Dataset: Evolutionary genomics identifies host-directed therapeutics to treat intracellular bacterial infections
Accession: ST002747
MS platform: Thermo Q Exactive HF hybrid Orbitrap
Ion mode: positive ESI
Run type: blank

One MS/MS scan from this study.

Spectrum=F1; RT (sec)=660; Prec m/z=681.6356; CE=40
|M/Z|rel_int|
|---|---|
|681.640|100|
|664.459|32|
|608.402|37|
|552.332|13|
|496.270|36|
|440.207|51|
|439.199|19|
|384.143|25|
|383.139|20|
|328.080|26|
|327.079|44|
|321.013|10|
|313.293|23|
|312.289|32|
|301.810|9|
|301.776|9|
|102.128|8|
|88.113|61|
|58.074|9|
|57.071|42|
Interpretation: Low-mass fragments fit 102.128 C6H16N+, 88.113 C5H14N+, 57.071 C4H9+. No formula scored well. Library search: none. The spectrum may be mixed.
